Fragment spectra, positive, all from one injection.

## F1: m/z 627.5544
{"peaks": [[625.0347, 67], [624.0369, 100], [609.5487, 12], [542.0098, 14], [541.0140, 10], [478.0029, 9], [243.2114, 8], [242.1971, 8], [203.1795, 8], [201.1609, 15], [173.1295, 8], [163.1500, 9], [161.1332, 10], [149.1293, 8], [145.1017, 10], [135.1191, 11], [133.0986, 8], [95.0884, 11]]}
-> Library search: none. Formula: undetermined. Low-mass fragments fit 161.1332 C12H17+, 145.1017 C11H13+. Elutes at 15.8 min.

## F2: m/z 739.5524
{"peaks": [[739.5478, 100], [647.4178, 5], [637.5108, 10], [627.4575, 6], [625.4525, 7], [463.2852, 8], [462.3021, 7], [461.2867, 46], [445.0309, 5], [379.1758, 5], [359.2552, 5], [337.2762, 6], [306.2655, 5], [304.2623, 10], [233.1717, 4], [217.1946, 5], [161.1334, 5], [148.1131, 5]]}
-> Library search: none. Formula: undetermined. Low-mass fragments fit 161.1334 C12H17+, 148.1131 C10H14N+. Elutes at 16.1 min.

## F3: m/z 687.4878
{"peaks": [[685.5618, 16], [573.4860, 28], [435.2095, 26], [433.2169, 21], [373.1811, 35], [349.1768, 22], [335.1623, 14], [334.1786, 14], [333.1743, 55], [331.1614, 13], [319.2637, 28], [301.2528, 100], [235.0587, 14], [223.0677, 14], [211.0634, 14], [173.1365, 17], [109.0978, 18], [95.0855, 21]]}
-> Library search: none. Formula: undetermined. Low-mass fragments fit 95.0855 C7H11+. Elutes at 16.7 min.

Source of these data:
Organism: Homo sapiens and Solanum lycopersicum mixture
MS platform: maXis
Extract: 70/30 methanol/water, SPE Oasis HLB
Serum percent: 0
Material: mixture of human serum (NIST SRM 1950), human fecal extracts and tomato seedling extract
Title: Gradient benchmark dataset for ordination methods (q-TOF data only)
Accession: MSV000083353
